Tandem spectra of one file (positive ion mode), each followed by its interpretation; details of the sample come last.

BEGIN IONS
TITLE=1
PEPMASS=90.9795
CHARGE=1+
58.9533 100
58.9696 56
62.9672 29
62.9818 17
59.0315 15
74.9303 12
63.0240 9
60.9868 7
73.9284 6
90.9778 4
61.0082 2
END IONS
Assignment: Reads as inorganic or metal-containing ion. Elutes at 313 s.

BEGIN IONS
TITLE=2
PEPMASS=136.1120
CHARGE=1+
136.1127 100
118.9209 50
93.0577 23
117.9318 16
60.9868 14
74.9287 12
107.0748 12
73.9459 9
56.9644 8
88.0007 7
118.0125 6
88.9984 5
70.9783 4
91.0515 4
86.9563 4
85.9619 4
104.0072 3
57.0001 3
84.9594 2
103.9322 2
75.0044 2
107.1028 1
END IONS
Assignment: Tentative composition C9H14N+. Elutes at 314 s.

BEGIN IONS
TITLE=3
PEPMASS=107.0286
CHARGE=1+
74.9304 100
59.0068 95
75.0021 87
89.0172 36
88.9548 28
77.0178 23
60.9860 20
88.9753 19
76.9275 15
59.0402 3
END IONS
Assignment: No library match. Formula: undetermined. Losses from the precursor: H2O to 89.0172, CH2O to 77.0178, CH4O to 75.0021, C2H6O to 60.9860. Elutes at 315 s.

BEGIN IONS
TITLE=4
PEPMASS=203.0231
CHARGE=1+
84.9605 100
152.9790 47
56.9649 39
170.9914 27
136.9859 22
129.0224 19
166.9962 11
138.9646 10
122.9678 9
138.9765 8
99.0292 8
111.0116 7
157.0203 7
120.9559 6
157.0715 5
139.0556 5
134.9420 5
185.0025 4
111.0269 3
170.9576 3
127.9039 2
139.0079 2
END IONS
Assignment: Reads as inorganic or metal-containing ion. Elutes at 317 s.

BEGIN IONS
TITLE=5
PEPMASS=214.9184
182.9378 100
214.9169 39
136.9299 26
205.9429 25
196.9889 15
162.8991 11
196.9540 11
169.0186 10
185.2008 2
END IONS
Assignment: Reads as inorganic or metal-containing ion. Elutes at 320 s.

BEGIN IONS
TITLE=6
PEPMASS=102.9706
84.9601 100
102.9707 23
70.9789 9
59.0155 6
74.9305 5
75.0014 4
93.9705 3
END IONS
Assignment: Reads as inorganic or metal-containing ion. Elutes at 321 s.

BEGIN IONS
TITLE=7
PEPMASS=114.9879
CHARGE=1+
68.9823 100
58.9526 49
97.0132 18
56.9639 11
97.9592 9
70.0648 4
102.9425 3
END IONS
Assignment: Reads as inorganic or metal-containing ion. Elutes at 321 s.

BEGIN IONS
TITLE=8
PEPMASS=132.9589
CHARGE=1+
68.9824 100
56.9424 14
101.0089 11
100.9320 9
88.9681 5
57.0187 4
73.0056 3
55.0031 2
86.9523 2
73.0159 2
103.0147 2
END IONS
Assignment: Reads as inorganic or metal-containing ion. Elutes at 321 s.

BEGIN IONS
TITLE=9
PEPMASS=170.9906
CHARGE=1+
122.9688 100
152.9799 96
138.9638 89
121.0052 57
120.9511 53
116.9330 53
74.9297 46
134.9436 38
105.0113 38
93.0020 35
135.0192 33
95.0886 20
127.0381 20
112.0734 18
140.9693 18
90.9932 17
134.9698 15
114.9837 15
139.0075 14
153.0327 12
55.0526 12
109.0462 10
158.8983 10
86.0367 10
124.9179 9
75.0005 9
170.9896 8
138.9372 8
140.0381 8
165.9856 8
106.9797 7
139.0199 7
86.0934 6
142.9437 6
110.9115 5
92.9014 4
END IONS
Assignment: Reads as inorganic or metal-containing ion. Elutes at 322 s.

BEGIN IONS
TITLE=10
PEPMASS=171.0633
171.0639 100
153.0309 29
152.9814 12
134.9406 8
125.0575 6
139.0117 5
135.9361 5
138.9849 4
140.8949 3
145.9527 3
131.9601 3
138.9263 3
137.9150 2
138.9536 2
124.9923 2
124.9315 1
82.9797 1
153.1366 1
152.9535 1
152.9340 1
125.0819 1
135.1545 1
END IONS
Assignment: Reads as inorganic or metal-containing ion. A better scan would help confirm this. Elutes at 323 s.

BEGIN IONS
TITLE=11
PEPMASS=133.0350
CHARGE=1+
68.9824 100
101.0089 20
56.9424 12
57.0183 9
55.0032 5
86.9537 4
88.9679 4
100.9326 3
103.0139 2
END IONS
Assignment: Likely magnesium adduct ion: MgC3H9O4+. Elutes at 324 s.

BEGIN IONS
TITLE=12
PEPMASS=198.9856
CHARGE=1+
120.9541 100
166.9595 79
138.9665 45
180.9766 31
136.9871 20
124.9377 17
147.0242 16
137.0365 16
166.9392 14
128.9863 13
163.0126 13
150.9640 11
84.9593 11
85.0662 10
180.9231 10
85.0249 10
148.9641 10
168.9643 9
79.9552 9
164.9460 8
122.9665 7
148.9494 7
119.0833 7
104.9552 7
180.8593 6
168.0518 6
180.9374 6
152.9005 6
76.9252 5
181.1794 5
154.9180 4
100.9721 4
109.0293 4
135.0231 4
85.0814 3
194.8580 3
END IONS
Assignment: Reads as inorganic or metal-containing ion. Elutes at 327 s.

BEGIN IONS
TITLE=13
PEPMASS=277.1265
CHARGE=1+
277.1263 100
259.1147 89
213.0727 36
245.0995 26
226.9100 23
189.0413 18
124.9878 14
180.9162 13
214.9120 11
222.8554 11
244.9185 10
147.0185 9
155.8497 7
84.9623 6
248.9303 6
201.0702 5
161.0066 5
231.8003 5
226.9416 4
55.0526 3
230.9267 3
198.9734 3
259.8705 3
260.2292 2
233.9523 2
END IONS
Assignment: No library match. Ranked ion formulas (unconfirmed): C16H21O2S+ 0.23. Losses from the precursor: H2O to 259.1147, CH4O to 245.0995. Elutes at 329 s.

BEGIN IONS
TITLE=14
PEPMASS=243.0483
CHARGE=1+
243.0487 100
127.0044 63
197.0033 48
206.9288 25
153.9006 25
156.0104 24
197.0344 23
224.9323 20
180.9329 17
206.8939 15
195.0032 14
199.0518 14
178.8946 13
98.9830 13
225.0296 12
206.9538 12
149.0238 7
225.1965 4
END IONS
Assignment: Ion formula C8H12NaO7+; adduct and structure open. Another ion of the same compound would help confirm this. Much of the strong signal is not assigned to this ion. Elutes at 330 s.

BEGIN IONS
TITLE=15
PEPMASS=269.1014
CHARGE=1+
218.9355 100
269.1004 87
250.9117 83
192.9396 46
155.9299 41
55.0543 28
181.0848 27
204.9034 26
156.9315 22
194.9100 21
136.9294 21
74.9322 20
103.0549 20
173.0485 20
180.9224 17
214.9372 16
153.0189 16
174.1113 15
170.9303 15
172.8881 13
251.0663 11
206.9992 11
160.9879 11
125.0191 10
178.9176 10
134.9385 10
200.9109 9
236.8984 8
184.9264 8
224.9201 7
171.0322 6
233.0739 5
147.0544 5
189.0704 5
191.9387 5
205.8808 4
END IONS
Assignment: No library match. Formula: undetermined. Elutes at 331 s.

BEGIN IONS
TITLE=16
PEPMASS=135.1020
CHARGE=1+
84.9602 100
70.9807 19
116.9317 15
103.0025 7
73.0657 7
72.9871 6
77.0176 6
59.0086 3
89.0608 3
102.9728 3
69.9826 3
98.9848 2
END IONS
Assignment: Tentative composition C6H15O3+. Much of the strong signal is not assigned to this ion. Elutes at 333 s.

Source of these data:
Organism or sample type: Mus musculus
MS platform: 6545 Q-TOF LC/MS
Extract: chloroform-methanol-water (1:3:1)
Health: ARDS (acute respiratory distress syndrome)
Material: bronchoalveolar lavage fluid
Latitude and longitude as deposited: 40.00 N, 83.02 W
Treatment: IL-4 engineered extracellular vesicles
Dataset: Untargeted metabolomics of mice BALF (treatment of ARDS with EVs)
